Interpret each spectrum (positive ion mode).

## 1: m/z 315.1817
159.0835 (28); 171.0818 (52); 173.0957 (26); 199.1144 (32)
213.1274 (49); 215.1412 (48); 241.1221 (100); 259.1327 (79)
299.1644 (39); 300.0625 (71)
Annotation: Probably not a sample metabolite as such: calcium adduct ion, CaC13H32O4Na+. (p = 0.51). It comes off at 12.3 min.

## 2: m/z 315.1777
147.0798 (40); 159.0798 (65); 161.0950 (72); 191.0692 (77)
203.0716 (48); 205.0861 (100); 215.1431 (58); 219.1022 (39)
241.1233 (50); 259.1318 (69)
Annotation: Probably not a sample metabolite as such: calcium adduct ion, CaC13H32O4Na+. (p = 0.65). It comes off at 15.7 min.

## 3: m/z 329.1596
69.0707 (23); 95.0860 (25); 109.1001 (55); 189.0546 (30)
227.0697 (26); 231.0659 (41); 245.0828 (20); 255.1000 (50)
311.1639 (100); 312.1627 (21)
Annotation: Reads as metal adduct ion. (p = 0.57). It comes off at 14.4 min.

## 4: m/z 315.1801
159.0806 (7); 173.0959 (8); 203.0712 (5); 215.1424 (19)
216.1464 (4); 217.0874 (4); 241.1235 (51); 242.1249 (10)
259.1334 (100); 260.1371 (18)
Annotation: Probably not a sample metabolite as such: calcium adduct ion, CaC13H32O4Na+. (p = 0.67). It comes off at 16.1 min.

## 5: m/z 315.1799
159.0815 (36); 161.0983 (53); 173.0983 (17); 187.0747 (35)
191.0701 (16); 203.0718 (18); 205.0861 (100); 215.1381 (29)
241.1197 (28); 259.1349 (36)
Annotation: Probably not a sample metabolite as such: calcium adduct ion, CaC13H32O4Na+. (p = 0.65). It comes off at 15.2 min.

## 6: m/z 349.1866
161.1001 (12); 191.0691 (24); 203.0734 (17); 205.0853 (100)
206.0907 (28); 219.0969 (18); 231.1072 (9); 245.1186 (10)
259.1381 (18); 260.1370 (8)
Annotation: Tentative composition C17H25N4O4+. (p = 0.64). It comes off at 13.0 min.
Annotated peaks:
  260.1370 C14H18N3O2+
  259.1381 C10H19N4O4+
  245.1186 C15H17O3+
  231.1072 C8H15N4O4+
  205.0853 C12H13O3+
  191.0691 C11H11O3+
Possible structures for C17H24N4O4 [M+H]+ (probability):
  COc1cc2ncnc(NCCCCCCC(=O)NO)c2cc1OC (0.22)
  none of these (0.78)

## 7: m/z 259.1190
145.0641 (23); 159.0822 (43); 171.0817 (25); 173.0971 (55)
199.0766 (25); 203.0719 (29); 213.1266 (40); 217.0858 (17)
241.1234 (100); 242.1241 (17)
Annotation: Probably not a sample metabolite as such: calcium adduct ion, CaC11H23O4+. (p = 0.65). It comes off at 13.2 min.

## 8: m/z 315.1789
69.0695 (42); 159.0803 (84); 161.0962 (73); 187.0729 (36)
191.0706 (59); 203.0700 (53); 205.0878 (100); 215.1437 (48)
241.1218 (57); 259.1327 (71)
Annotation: Probably not a sample metabolite as such: calcium adduct ion, CaC13H32O4Na+. (p = 0.65). It comes off at 12.9 min.

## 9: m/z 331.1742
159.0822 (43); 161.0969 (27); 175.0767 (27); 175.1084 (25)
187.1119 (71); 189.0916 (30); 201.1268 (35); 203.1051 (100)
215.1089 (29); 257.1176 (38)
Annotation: Probably not a sample metabolite as such: calcium adduct ion, CaC16H32O2Cl+. (p = 0.54). It comes off at 14.1 min.

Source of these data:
Organism: Eremophila phillipsii
Instrument: micrOTOF-Q II
Study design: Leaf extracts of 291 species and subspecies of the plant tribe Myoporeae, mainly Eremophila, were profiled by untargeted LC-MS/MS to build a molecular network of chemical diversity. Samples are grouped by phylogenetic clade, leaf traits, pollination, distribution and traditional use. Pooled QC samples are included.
Run details: material: leaf extract; phylogenetic clade: h14; setting: eremean
Title: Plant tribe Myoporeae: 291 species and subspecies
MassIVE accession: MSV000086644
